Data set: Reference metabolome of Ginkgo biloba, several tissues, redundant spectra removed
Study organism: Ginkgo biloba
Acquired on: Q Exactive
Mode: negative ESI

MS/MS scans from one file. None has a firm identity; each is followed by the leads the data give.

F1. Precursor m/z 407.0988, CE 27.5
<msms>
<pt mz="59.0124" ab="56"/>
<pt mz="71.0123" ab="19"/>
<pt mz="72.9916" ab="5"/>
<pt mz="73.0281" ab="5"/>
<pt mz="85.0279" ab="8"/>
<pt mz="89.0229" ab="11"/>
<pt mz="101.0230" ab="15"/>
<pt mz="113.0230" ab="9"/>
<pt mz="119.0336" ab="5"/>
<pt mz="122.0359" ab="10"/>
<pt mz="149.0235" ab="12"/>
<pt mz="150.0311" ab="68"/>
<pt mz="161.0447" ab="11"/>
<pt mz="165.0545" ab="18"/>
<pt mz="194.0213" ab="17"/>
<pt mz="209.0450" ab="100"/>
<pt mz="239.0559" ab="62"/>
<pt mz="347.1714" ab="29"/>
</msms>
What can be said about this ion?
Fragments with one fitting formula: 150.0311 C6H4N3O2-, 122.0359 C5H4N3O-. No formula scored well. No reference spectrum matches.

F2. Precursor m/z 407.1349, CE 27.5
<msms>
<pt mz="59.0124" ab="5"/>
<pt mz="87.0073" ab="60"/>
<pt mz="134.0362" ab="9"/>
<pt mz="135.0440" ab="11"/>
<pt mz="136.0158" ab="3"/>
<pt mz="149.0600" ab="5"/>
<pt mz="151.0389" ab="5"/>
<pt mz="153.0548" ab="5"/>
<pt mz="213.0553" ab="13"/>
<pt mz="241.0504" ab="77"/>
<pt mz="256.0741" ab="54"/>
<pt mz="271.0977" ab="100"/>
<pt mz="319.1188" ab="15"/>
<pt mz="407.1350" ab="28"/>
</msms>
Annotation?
Likely formula C20H24O9 ([M-H]-, ion C20H23O9-). (p = 0.74).
Peak assignments: 149.0600 = C9H9O2-; 213.0553 = C13H9O3- (C7H14O6 lost); 241.0504 = C14H9O4- (C6H14O5 lost); 256.0741 = C15H12O4-•; 271.0977 = C16H15O4- (C4H8O5 lost); 319.1188 = C17H19O6- (C3H4O3 lost); 407.1350 = C20H23O9- (precursor)

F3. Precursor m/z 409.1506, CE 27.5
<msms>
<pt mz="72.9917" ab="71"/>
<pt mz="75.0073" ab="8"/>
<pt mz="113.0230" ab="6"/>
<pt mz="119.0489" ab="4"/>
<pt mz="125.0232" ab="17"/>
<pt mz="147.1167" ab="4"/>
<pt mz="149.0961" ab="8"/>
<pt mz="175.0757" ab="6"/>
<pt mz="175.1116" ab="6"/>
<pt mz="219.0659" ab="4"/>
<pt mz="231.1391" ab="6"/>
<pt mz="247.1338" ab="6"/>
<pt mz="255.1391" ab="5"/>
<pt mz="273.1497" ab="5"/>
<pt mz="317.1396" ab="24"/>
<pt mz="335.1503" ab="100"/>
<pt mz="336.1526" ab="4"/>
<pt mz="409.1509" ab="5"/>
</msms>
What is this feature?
Best ion formula, uncertain: C20H25O9-. (p = 0.59).
Peak assignments: 219.0659 = C12H11O4- (C8H14O5 lost); 231.1391 = C15H19O2- (C5H6O7 lost); 247.1338 = C15H19O3- (C5H6O6 lost); 255.1391 = C17H19O2- (C3H6O7 lost); 273.1497 = C17H21O3- (C3H4O6 lost); 317.1396 = C18H21O5- (C2H4O4 lost); 335.1503 = C18H23O6- (C2H2O3 lost); 409.1509 = C20H25O9- (precursor)

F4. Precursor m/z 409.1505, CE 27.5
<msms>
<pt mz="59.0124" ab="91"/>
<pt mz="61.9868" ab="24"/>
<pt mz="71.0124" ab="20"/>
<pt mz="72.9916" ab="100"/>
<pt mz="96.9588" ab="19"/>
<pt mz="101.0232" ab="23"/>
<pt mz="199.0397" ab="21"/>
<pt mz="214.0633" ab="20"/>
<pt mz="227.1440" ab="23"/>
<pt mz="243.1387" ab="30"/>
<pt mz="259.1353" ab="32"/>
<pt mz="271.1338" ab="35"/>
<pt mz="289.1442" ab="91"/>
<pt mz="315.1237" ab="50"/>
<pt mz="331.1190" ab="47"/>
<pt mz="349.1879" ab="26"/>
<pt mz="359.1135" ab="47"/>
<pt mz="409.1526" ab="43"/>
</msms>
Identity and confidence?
Composition C20H25O9-; not identified further. (p = 0.94).
Peak assignments: 199.0397 = C12H7O3-; 214.0633 = C13H10O3-•; 227.1440 = C16H19O- (C4H6O8 lost); 243.1387 = C16H19O2- (C4H6O7 lost); 271.1338 = C17H19O3- (C3H6O6 lost); 289.1442 = C17H21O4- (C3H4O5 lost); 315.1237 = C18H19O5- (C2H6O4 lost); 331.1190 = C18H19O6- (C2H6O3 lost); 359.1135 = C19H19O7- (CH6O2 lost); 409.1526 = C20H25O9- (precursor)

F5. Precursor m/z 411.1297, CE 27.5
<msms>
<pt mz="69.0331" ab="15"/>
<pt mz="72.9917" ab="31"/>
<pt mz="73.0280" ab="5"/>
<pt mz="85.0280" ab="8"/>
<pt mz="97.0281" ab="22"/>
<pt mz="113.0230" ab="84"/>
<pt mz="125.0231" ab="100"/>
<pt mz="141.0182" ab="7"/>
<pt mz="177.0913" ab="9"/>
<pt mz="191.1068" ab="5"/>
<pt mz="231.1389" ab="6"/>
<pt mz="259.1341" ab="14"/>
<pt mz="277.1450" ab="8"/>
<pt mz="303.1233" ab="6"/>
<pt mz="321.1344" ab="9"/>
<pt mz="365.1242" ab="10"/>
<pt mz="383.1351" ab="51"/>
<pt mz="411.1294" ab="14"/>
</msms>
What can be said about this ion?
Composition C19H23O10-; not identified further.

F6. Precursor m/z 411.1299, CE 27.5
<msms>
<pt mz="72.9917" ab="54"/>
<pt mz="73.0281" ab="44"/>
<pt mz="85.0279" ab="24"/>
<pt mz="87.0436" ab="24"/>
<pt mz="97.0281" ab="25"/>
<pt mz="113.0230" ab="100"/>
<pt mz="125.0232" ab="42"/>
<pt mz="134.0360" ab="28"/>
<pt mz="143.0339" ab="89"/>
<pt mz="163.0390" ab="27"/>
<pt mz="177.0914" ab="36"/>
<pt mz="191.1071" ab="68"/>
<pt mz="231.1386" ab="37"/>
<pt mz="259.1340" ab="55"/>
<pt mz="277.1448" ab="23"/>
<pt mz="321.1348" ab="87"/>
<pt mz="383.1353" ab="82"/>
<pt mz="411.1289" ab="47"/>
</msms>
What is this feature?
Composition C19H23O10-; not identified further.

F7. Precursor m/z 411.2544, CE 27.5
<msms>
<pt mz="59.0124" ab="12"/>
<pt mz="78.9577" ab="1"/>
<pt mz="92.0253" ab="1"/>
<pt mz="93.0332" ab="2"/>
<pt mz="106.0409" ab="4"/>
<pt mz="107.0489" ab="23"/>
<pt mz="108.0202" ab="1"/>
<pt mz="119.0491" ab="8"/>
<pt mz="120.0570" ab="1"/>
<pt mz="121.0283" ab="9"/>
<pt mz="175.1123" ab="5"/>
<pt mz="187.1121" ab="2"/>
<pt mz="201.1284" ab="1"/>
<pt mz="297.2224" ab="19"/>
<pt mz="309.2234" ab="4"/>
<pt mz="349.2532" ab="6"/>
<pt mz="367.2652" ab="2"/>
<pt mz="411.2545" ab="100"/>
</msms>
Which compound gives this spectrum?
Likely formula C26H36O4 ([M-H]-, ion C26H35O4-).

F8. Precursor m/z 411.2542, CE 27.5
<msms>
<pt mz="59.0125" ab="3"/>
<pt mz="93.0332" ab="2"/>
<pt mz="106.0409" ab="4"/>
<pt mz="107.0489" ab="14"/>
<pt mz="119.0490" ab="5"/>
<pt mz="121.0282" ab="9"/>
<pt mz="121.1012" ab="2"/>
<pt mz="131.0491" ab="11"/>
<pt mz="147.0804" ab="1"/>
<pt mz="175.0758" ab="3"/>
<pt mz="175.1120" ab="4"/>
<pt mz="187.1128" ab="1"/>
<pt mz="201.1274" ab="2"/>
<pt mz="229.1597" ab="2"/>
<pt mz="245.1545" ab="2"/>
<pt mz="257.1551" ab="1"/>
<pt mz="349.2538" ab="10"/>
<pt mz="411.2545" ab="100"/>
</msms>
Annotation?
Best ion formula, uncertain: C26H35O4-.

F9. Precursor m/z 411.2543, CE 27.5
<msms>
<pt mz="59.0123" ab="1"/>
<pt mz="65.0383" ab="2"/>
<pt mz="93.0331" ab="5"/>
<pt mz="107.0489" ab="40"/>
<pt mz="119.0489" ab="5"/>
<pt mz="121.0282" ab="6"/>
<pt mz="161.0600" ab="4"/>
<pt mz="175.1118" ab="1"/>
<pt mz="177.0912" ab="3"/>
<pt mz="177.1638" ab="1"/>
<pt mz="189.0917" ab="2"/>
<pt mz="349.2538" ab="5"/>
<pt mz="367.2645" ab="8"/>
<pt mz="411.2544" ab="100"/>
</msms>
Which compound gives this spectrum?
Best ion formula, uncertain: C26H35O4-.

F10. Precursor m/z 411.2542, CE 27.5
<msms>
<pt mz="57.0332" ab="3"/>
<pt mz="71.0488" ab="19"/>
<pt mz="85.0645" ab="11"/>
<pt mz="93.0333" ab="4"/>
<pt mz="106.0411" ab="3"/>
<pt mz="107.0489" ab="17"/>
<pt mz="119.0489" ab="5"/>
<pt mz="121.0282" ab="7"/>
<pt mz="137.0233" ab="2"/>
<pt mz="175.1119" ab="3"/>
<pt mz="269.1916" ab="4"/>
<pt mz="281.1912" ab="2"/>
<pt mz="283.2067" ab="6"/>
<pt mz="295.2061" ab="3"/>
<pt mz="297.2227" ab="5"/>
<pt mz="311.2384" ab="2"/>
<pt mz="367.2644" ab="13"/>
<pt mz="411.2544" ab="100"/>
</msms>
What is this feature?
Likely formula C26H36O4 ([M-H]-, ion C26H35O4-).

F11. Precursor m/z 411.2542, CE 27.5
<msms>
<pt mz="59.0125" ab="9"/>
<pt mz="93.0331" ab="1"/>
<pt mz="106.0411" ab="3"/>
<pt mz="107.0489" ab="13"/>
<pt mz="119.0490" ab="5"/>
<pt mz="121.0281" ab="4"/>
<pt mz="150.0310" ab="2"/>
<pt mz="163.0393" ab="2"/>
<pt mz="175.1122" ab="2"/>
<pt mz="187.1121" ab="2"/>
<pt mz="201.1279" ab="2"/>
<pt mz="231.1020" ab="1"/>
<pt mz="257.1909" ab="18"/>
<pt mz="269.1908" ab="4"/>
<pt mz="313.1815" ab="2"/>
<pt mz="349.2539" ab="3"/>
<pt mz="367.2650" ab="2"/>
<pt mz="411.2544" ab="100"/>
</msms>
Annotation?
Best ion formula, uncertain: C26H35O4-. (p = 0.83).
Candidates for C26H36O4 [M-H]-, with the chance of each: CCCCC#CC(O)C12CC3C(C)CCC3C3(C=O)CC1C=C(C(C)C)C32C(=O)O (0.10); none of these (0.90)
Peak assignments: 163.0393 = C9H7O3-; 175.1122 = C12H15O-; 187.1121 = C13H15O-; 201.1279 = C14H17O-; 231.1020 = C14H15O3- (C12H20O lost); 257.1909 = C18H25O- (C8H10O3 lost); 269.1908 = C19H25O- (C7H10O3 lost); 313.1815 = C20H25O3- (C6H10O lost); 349.2539 = C25H33O- (CH2O3 lost); 367.2650 = C25H35O2- (CO2 lost); 411.2544 = C26H35O4- (precursor)

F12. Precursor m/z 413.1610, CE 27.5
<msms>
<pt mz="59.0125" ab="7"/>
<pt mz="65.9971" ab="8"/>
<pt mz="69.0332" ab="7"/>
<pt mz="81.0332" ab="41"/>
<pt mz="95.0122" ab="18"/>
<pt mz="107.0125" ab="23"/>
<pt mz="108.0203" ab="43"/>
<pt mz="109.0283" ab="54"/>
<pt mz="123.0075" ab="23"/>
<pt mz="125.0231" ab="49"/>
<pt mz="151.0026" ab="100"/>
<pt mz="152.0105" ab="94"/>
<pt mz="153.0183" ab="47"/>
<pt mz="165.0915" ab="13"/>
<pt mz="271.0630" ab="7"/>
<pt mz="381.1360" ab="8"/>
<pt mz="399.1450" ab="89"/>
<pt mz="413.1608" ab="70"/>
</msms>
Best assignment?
Fragments with one fitting formula: 108.0203 C4H2N3O-. Candidate ion formulas, none certain: C16H25N6O5S- (score 0.11, explains 94%). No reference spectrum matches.

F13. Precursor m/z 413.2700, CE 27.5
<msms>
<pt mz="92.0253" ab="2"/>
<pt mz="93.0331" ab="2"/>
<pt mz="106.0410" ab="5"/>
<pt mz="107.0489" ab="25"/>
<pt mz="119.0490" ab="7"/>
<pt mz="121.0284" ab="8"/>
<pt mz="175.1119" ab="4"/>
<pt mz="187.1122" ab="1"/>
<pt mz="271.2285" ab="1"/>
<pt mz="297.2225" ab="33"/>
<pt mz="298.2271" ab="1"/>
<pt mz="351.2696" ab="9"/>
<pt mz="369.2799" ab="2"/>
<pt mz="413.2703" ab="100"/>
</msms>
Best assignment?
Best ion formula, uncertain: C26H37O4-.

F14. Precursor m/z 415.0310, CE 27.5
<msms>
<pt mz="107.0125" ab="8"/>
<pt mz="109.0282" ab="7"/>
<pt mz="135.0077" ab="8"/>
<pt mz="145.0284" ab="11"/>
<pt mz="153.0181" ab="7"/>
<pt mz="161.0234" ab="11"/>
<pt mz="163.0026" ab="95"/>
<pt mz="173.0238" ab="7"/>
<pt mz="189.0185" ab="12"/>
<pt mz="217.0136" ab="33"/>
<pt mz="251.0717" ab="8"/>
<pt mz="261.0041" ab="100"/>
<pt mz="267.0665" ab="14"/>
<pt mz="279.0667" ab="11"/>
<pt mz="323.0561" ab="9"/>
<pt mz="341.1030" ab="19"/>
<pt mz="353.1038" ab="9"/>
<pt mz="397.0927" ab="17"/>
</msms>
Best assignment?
Likely formula C19H12O11 ([M-H]-, ion C19H11O11-).

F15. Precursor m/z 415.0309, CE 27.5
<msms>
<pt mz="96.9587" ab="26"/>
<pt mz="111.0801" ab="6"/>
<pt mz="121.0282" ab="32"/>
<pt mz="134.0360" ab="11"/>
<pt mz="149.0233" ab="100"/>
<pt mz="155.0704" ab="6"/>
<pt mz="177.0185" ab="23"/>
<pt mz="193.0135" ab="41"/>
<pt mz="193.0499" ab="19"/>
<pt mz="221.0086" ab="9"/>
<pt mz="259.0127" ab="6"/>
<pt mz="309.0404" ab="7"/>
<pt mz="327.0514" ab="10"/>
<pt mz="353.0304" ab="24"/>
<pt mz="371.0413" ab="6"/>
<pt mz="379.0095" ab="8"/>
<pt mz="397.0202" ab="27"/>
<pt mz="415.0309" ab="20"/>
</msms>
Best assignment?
Precursor loses H2O to 397.0202. No formula scored well. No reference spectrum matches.

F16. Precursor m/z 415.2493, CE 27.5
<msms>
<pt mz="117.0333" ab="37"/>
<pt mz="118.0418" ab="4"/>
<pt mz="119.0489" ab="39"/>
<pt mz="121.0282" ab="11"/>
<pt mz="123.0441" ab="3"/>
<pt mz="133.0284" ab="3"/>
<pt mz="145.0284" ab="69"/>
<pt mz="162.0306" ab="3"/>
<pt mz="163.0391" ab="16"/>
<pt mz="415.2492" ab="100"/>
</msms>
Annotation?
Likely formula C25H36O5 ([M-H]-, ion C25H35O5-).

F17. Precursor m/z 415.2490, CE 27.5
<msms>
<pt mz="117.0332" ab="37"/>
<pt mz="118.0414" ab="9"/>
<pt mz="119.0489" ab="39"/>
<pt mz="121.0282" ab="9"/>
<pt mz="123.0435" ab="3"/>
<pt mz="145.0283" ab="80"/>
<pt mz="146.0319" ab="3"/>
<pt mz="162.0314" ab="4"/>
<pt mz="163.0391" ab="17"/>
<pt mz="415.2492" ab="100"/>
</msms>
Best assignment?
Likely formula C25H36O5 ([M-H]-, ion C25H35O5-).

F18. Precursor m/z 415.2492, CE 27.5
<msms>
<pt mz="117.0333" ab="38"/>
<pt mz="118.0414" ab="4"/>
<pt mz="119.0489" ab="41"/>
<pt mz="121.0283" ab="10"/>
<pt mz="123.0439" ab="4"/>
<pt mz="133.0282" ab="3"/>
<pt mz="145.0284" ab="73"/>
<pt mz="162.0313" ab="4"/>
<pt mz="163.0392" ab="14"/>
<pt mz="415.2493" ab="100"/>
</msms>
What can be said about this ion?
Likely formula C25H36O5 ([M-H]-, ion C25H35O5-).

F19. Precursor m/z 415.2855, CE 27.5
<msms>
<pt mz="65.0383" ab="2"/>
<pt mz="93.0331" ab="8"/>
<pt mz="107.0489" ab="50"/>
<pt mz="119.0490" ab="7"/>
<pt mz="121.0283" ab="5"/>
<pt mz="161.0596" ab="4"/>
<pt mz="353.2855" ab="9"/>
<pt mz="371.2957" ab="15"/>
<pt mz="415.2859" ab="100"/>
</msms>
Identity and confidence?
Likely formula C26H40O4 ([M-H]-, ion C26H39O4-).

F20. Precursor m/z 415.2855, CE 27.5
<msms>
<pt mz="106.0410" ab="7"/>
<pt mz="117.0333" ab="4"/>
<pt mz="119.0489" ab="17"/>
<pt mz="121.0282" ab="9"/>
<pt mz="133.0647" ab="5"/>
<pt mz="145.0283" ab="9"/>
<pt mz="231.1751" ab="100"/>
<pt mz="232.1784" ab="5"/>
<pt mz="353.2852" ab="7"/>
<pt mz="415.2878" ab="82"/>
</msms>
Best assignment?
Best ion formula, uncertain: C26H39O4-. (p = 0.70).
Candidates for C26H40O4 [M-H]-, with the chance of each: CCCCCCC(C)(C)c1ccc(C2CC(C(=O)O)=CCC2CCCCO)c(O)c1 (0.05); Plakortone N, CC1(CCCCCCCCCCCCc2ccc(O)cc2)CC2(C)OC(=O)CC2O1 (0.03); CCCCCCC(C)(C)c1ccc(C2CC(O)CC3CCC(C(=O)O)CC32)c(O)c1 (in silico) (0.03); none of these (0.89)
Peak assignments: 231.1751 = C16H23O- (C10H16O3 lost); 353.2852 = C25H37O- (CH2O3 lost); 415.2878 = C26H39O4- (precursor)

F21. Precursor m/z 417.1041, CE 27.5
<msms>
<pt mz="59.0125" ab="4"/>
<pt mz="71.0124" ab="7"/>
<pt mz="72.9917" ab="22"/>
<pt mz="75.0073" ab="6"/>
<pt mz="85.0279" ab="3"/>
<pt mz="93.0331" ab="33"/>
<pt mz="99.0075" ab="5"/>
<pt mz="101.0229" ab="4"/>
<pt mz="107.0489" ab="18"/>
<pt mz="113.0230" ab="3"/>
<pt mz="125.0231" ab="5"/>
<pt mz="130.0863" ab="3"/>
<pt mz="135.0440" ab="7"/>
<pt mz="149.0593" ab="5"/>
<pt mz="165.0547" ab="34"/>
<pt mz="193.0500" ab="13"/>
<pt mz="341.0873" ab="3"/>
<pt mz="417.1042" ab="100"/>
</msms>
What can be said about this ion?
Likely formula C17H22O12 ([M-H]-, ion C17H21O12-).

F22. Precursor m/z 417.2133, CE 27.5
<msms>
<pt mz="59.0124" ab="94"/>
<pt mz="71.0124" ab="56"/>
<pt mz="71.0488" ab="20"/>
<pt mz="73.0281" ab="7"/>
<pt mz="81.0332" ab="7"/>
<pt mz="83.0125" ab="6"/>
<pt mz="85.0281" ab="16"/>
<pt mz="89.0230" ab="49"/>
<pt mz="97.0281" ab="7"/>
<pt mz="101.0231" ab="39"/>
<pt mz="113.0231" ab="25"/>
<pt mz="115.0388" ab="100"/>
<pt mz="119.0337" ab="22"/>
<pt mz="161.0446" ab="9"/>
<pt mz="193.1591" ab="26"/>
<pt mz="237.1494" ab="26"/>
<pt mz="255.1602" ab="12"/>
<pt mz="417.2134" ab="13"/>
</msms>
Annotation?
Precursor loses C6H10O5 to 255.1602, C6H12O6 to 237.1494. No formula scored well. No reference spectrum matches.

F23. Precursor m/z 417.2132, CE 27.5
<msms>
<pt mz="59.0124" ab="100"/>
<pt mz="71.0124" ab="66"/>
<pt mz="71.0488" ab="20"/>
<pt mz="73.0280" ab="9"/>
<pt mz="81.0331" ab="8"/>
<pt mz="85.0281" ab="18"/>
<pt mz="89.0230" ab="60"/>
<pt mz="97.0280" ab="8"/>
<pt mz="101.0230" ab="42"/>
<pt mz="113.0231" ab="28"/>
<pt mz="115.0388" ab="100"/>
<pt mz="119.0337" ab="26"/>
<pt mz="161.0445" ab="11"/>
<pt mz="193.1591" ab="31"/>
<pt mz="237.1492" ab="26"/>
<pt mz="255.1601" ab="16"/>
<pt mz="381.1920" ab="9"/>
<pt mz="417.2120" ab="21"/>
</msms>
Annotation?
Precursor loses C6H10O5 to 255.1601, C6H12O6 to 237.1492. No formula scored well. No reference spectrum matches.

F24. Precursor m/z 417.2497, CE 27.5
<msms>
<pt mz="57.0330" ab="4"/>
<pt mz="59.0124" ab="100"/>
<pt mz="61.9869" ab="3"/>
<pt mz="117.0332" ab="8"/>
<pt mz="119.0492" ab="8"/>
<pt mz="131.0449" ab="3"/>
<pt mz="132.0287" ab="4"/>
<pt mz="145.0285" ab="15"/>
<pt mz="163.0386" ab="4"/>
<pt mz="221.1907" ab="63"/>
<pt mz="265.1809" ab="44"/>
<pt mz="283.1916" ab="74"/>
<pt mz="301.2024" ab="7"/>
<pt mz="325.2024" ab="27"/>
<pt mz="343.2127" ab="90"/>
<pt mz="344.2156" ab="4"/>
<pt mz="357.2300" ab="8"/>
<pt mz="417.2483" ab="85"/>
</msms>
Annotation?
Composition C21H37O8-; not identified further. (p = 0.99).
Peak assignments: 221.1907 = C15H25O- (C6H12O7 lost); 265.1809 = C16H25O3- (C5H12O5 lost); 283.1916 = C16H27O4- (C5H10O4 lost); 301.2024 = C16H29O5- (C5H8O3 lost); 325.2024 = C18H29O5- (C3H8O3 lost); 343.2127 = C18H31O6- (C3H6O2 lost); 417.2483 = C21H37O8- (precursor)

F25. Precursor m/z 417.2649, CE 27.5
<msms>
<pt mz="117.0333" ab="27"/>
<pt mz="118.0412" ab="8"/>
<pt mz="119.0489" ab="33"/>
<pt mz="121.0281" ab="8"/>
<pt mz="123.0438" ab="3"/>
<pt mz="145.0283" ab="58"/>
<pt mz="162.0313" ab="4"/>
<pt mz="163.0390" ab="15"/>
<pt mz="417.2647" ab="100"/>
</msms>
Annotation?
Fragments with one fitting formula: 118.0412 C6H4N3-. Candidate ion formulas, none certain: C18H37N6O3S- (score 0.11, explains 100%). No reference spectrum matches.
